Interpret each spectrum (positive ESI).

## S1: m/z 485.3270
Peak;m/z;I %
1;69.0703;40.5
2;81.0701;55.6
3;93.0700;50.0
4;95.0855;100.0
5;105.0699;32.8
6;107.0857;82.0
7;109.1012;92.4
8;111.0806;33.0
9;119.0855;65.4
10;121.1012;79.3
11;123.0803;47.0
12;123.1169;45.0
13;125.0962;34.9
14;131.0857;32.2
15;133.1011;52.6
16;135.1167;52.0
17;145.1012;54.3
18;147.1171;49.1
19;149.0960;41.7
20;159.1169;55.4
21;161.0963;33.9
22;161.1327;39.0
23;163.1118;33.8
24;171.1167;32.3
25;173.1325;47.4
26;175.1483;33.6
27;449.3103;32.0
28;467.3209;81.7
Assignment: Formula candidates: C30H45O5+ (94% of fragment height). If C30H45O5+: fragment formulas: 175.1483 C13H19+, 173.1325 C13H17+, 171.1167 C13H15+, 163.1118 C11H15O+, 161.0963 C11H13O+, 149.0960 C10H13O+, 125.0962 C8H13O+, 123.0803 C8H11O+, 119.0855 C9H11+, 111.0806 C7H11O+, 109.1012 C8H13+, 107.0857 C8H11+, 105.0699 C8H9+, 95.0855 C7H11+, 93.0700 C7H9+, 81.0701 C6H9+, 69.0703 C5H9+. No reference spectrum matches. RT = 5.1 min

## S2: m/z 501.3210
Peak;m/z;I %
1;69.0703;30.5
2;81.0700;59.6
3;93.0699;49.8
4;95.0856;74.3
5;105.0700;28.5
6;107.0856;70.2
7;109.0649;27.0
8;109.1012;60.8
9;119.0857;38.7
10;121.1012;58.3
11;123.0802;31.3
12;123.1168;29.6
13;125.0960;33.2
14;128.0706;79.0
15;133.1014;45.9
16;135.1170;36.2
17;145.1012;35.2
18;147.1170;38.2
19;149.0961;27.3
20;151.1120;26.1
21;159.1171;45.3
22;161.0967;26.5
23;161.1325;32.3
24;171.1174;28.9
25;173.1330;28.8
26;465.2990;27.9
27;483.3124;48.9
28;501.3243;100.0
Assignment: Mass differences fit 2 H2O to 465.2990. Fragments with one fitting formula: 173.1330 C13H17+, 171.1174 C13H15+, 151.1120 C10H15O+, 149.0961 C10H13O+, 128.0706 C6H10NO2+, 125.0960 C8H13O+, 123.0802 C8H11O+, 119.0857 C9H11+, 109.1012 C8H13+, 109.0649 C7H9O+, 107.0856 C8H11+, 105.0700 C8H9+, 95.0856 C7H11+, 93.0699 C7H9+, 81.0700 C6H9+, 69.0703 C5H9+. No formula scored well. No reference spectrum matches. RT = 5.2 min

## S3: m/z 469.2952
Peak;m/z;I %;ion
1;69.0702;39.3;C5H9+
2;81.0701;52.7;C6H9+
3;83.0858;25.3;C6H11+
4;93.0700;40.3;C7H9+
5;95.0855;92.8;C7H11+
6;105.0699;44.6;C8H9+
7;107.0856;72.7;C8H11+
8;109.1013;100.0;C8H13+
9;119.0856;52.1;C9H11+
10;121.1012;71.6;
11;123.1168;37.8;
12;133.1011;60.7;
13;135.1168;56.1;
14;145.1012;46.8;
15;147.1169;46.7;
16;149.0961;30.4;C10H13O+
17;149.1327;32.1;
18;157.1009;28.7;C12H13+
19;159.1169;45.5;
20;161.1325;41.0;
21;163.1482;31.3;C12H19+
22;171.1165;28.4;C13H15+
23;173.1325;39.1;C13H17+
24;175.1481;37.0;C13H19+
25;185.1323;26.3;C14H17+
26;187.1479;30.3;C14H19+
27;189.1638;43.4;C14H21+
28;451.3262;59.9;
Assignment: Ion formula probably C29H41O5+. RT = 5.3 min

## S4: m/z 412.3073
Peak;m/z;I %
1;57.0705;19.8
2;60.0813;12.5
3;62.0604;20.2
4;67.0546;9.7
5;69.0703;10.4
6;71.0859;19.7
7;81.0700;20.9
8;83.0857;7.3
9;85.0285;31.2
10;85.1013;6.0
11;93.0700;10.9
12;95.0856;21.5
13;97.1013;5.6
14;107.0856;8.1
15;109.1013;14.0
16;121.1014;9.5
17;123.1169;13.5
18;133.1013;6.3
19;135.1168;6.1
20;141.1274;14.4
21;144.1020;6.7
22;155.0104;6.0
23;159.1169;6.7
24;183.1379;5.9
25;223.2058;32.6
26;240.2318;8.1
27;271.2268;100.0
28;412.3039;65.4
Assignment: Fragments with one fitting formula: 144.1020 C7H14NO2+, 141.1274 C9H17O+, 109.1013 C8H13+, 107.0856 C8H11+, 97.1013 C7H13+, 95.0856 C7H11+, 93.0700 C7H9+, 85.1013 C6H13+, 85.0285 C4H5O2+, 83.0857 C6H11+, 81.0700 C6H9+, 71.0859 C5H11+, 69.0703 C5H9+, 67.0546 C5H7+, 62.0604 C2H8NO+, 60.0813 C3H10N+. Commonly read as 85.0285 (the acylcarnitine marker), though other structures fit. Formula candidates: C23H42NO5+ (95% of fragment height). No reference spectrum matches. RT = 5.3 min

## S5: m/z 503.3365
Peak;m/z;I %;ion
1;67.0547;28.1;C5H7+
2;69.0703;29.7;C5H9+
3;81.0701;54.0;C6H9+
4;83.0859;24.0;C6H11+
5;93.0700;38.3;C7H9+
6;95.0856;59.3;C7H11+
7;105.0700;27.2;C8H9+
8;107.0857;53.9;C8H11+
9;109.1012;61.8;C8H13+
10;119.0857;38.0;C9H11+
11;121.1014;52.2;
12;123.0807;24.5;C8H11O+
13;125.0963;24.2;C8H13O+
14;133.1012;42.5;
15;135.0803;21.0;C9H11O+
16;135.1170;34.4;
17;137.0960;20.0;C9H13O+
18;145.1012;31.6;
19;147.1168;37.3;
20;149.0962;24.0;C10H13O+
21;149.1324;22.2;
22;159.1173;34.2;
23;161.1326;27.2;
24;173.1328;27.7;C13H17+
25;190.0505;26.2;
26;195.0030;71.1;
27;485.3319;43.1;
28;503.3352;100.0;C30H47O6+ (precursor)
Assignment: Composition C30H47O6+; not identified further. RT = 5.4 min

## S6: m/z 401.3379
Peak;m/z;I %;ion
1;67.0548;3.9;
2;69.0703;6.1;C5H9+
3;70.0655;27.3;C4H8N+
4;81.0700;11.1;C6H9+
5;83.0857;3.7;
6;93.0699;7.2;C7H9+
7;95.0856;15.3;C7H11+
8;105.0700;5.3;C8H9+
9;107.0856;9.0;C8H11+
10;109.1012;10.4;C8H13+
11;115.0866;100.0;C5H11N2O+
12;116.0706;8.4;C5H10NO2+
13;119.0854;6.1;C9H11+
14;121.1012;8.5;
15;123.1172;4.7;
16;133.1017;7.6;
17;135.1169;9.0;
18;145.1011;4.2;
19;147.1170;5.8;
20;149.1325;5.6;
21;159.1174;5.8;
22;161.1326;6.8;
23;163.1481;3.9;
24;173.1323;3.9;
25;175.1487;4.1;C13H19+
26;191.1788;4.0;
27;365.3186;8.1;
28;383.3341;7.9;
Assignment: Ion formula probably C22H45N2O4+. RT = 5.8 min.
Chance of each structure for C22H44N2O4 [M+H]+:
- CCCCCCCCCCCCCCC(O)CC(=O)NC(CCCN)C(=O)O: 48%
- other: 52%

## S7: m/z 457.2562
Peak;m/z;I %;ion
1;69.0703;35.1;C5H9+
2;81.0701;38.9;C6H9+
3;83.0857;24.1;C6H11+
4;93.0699;25.5;C7H9+
5;95.0856;53.6;C7H11+
6;97.1012;15.9;C7H13+
7;105.0701;14.4;C8H9+
8;107.0856;41.8;C8H11+
9;109.1012;47.6;C8H13+
10;111.0805;21.8;C7H11O+
11;119.0856;23.2;C9H11+
12;121.1013;32.4;
13;123.1168;23.3;
14;133.1012;30.8;
15;135.1169;28.0;
16;137.1325;18.5;C10H17+
17;145.1011;21.5;
18;147.1169;23.8;
19;149.1327;14.7;
20;159.1169;16.6;
21;161.1326;20.8;
22;173.1326;16.5;C13H17+
23;187.0365;33.4;C9H8NaO3+
24;187.1480;15.5;C14H19+
25;293.2091;44.0;C16H30NaO3+ (C9H8O3 lost)
26;421.3090;17.3;
27;439.3163;23.5;
28;457.2563;100.0;C25H38NaO6+ (precursor)
Assignment: C25H38NaO6+; most likely C25H38O6 as [M+Na]+. No structure assigned. RT = 5.8 min

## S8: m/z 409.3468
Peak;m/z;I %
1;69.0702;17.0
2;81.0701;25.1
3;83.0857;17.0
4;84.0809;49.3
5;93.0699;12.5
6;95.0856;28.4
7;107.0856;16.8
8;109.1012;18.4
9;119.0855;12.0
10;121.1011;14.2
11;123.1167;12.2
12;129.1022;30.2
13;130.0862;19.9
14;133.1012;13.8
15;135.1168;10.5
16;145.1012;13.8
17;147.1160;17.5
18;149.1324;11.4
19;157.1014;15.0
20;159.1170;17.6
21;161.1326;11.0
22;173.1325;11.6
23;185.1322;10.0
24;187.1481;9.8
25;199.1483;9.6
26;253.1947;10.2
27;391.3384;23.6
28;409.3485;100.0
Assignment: Fragments with one fitting formula: 173.1325 C13H17+, 157.1014 C12H13+, 130.0862 C6H12NO2+, 129.1022 C6H13N2O+, 119.0855 C9H11+, 109.1012 C8H13+, 107.0856 C8H11+, 95.0856 C7H11+, 93.0699 C7H9+, 84.0809 C5H10N+, 83.0857 C6H11+, 81.0701 C6H9+, 69.0702 C5H9+. Commonly read as 84.0809 (lysine or pipecolate immonium), though other structures fit. No formula scored well. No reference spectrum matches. RT = 5.9 min

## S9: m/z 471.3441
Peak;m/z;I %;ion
1;57.0704;11.7;C4H9+
2;67.0546;5.5;C5H7+
3;69.0703;10.4;C5H9+
4;71.0859;9.8;C5H11+
5;81.0701;14.2;C6H9+
6;83.0858;7.5;C6H11+
7;85.1013;5.5;C6H13+
8;93.0699;6.9;C7H9+
9;95.0856;23.7;C7H11+
10;97.1012;5.5;C7H13+
11;107.0856;12.7;C8H11+
12;109.1013;18.4;C8H13+
13;119.0856;10.6;C9H11+
14;121.1012;13.4;
15;123.1168;9.5;
16;133.1012;8.8;
17;135.1168;7.6;
18;145.1010;5.6;
19;147.1167;6.6;
20;155.0105;13.5;
21;159.1167;5.9;
22;161.1326;6.0;
23;175.1482;6.7;C13H19+
24;189.1638;7.4;C14H21+
25;193.1585;5.7;C13H21O+
26;299.2581;100.0;C18H35O3+ (C10H13NaO lost)
27;435.3320;6.0;
28;453.3416;12.7;
Assignment: Ion formula probably C28H48NaO4+. This ion alone may not settle the call. RT = 5.9 min

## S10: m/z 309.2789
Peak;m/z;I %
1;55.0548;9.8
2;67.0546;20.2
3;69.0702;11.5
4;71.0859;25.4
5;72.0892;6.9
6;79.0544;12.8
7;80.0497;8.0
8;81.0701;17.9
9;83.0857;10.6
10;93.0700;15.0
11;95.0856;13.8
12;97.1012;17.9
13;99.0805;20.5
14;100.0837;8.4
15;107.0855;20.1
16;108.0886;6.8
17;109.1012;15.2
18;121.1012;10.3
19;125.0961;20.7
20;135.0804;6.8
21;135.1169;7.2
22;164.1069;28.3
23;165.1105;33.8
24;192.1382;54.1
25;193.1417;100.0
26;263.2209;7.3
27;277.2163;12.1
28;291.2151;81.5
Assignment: C20H37O2+; most likely C20H36O2 as [M+H]+. No structure assigned. Some main peaks are unassigned, so the spectrum may be mixed. RT = 6.1 min

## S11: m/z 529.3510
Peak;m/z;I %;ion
1;81.0701;10.4;C6H9+
2;93.0697;8.6;C7H9+
3;95.0856;13.1;C7H11+
4;107.0858;6.4;C8H11+
5;109.0648;4.5;C7H9O+
6;109.1011;8.6;C8H13+
7;119.0855;4.5;C9H11+
8;121.1014;7.8;
9;123.1167;5.7;
10;133.1013;7.1;
11;135.0805;9.1;C9H11O+
12;135.1170;6.1;
13;147.1172;5.4;
14;149.0963;5.5;C10H13O+
15;159.1171;5.6;
16;161.0969;6.0;C11H13O+
17;161.1326;5.6;
18;171.1168;5.2;C13H15+
19;173.1331;5.9;C13H17+
20;175.1119;4.6;C12H15O+
21;189.1644;4.4;C14H21+
22;198.9743;40.0;
23;271.2059;4.8;C19H27O+
24;289.2164;23.4;C19H29O2+
25;413.2669;5.4;
26;485.3640;4.8;C31H49O4+ (CO2 lost)
27;511.3382;6.5;
28;529.3519;100.0;C32H49O6+ (precursor)
Assignment: Ion formula probably C32H49O6+. A better scan would help confirm this. RT = 6.1 min

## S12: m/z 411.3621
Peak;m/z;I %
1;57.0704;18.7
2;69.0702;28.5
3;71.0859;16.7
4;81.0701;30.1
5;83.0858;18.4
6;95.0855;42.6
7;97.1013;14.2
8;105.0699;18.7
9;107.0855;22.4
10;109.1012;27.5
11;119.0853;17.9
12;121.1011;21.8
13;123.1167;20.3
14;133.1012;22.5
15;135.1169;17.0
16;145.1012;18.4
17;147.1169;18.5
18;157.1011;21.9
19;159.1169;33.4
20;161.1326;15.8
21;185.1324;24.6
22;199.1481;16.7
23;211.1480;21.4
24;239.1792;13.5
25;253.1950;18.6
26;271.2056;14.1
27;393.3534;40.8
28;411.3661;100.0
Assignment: Fragments with one fitting formula: 157.1011 C12H13+, 119.0853 C9H11+, 109.1012 C8H13+, 107.0855 C8H11+, 105.0699 C8H9+, 97.1013 C7H13+, 95.0855 C7H11+, 83.0858 C6H11+, 81.0701 C6H9+, 71.0859 C5H11+, 69.0702 C5H9+. No formula scored well. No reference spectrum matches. RT = 6.2 min

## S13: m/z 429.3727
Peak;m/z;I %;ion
1;55.0547;10.8;C4H7+
2;57.0704;10.8;C4H9+
3;69.0702;18.8;C5H9+
4;71.0860;10.3;C5H11+
5;81.0701;33.5;C6H9+
6;83.0857;12.4;C6H11+
7;93.0700;17.8;C7H9+
8;95.0856;32.0;C7H11+
9;105.0699;10.0;C8H9+
10;107.0855;20.6;C8H11+
11;109.1013;21.9;C8H13+
12;119.0854;15.2;C9H11+
13;121.1013;20.0;
14;123.1168;100.0;
15;133.1013;17.6;
16;135.1168;19.2;
17;141.1274;16.6;C9H17O+
18;145.1012;11.9;
19;147.1168;13.8;
20;149.1327;9.3;
21;157.1014;12.8;C12H13+
22;159.1169;16.7;
23;161.1326;12.0;
24;173.1327;10.5;C13H17+
25;187.1485;9.5;C14H19+
26;253.1959;10.0;
27;271.2057;20.3;C19H27O+ (C10H22O lost)
28;411.3620;10.2;C29H47O+ (H2O lost)
Assignment: [M+H]+ of C29H48O2; a weak lead is CCC(CCC(C)C1CCC2C3C(=O)C=C4CC(O)CCC4(C)C3CCC12C)C(C)C or something close to it. RT = 6.2 min.
Chance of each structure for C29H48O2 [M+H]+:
- CCC(CCC(C)C1CCC2C3C(=O)C=C4CC(O)CCC4(C)C3CCC12C)C(C)C: 27%
- Stigmastane-3,6-dione, CCC(CCC(C)C1CCC2C3CC(=O)C4CC(=O)CCC4(C)C3CCC12C)C(C)C: 8%
- CCC(CCC(C)C1CCC2C3C(C=O)=C4CC(O)CCC4(C)C3CCC12C)C(C)C: 4%
- CCC(CCC(C)C1CCC2C3C(=O)C(=O)C4CCCCC4(C)C3CCC12C)C(C)C: 3%
- other: 58%

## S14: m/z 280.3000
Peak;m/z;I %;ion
1;55.0548;2.5;C4H7+
2;57.0704;1.0;C4H9+
3;67.0546;6.7;C5H7+
4;68.0579;1.0;
5;69.0702;4.1;C5H9+
6;71.0858;0.6;C5H11+
7;79.0545;0.8;C6H7+
8;81.0701;10.1;C6H9+ (C13H29N lost)
9;82.0733;2.0;
10;83.0857;3.4;C6H11+ (C13H27N lost)
11;93.0699;1.0;C7H9+ (C12H29N lost)
12;95.0855;11.3;C7H11+ (C12H27N lost)
13;96.0888;2.2;
14;97.1012;2.1;C7H13+ (C12H25N lost)
15;98.0965;1.4;C6H12N+ (C13H26 lost)
16;107.0854;0.7;C8H11+ (C11H27N lost)
17;109.1012;5.1;C8H13+ (C11H25N lost)
18;110.1045;1.1;
19;111.1170;0.6;C8H15+ (C11H23N lost)
20;121.1011;0.7;
21;122.1046;0.6;
22;123.1168;2.0;
23;124.1201;0.6;
24;135.1167;0.6;
25;136.1202;0.7;
26;137.1325;0.8;C10H17+ (C9H21N lost)
27;262.2242;1.1;
28;280.3000;100.0;C19H38N+ (precursor)
Assignment: C19H38N+; most likely C19H37N as [M+H]+. No structure assigned. RT = 6.2 min

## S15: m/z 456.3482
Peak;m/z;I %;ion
1;55.0548;9.8;C4H7+
2;57.0704;4.5;C4H9+
3;69.0702;17.5;C5H9+
4;81.0701;8.8;C6H9+
5;83.0857;26.8;C6H11+
6;93.0700;5.3;C7H9+
7;95.0856;10.0;C7H11+
8;97.1012;5.0;C7H13+
9;105.0699;3.0;C8H9+
10;107.0856;7.0;C8H11+
11;108.0809;17.3;C7H10N+
12;109.1013;8.1;C8H13+
13;119.0854;5.3;C9H11+
14;121.1014;6.8;
15;123.1168;5.1;
16;126.0917;3.4;C7H12NO+
17;133.1010;4.8;
18;135.1169;5.9;
19;145.1011;3.3;
20;147.1169;5.5;
21;152.0705;4.3;C8H10NO2+
22;159.1173;3.8;
23;161.1327;3.9;
24;173.1326;3.3;C13H17+
25;179.1065;3.6;C11H15O2+
26;300.1962;9.1;C19H26NO2+ (C10H20O lost)
27;438.3489;13.2;
28;456.3499;100.0;C29H46NO3+ (precursor)
Assignment: Ion formula probably C29H46NO3+. This ion alone may not settle the call. RT = 6.2 min

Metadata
Source given for the study: environmental samples
Acquired on: Q Exactive
Method: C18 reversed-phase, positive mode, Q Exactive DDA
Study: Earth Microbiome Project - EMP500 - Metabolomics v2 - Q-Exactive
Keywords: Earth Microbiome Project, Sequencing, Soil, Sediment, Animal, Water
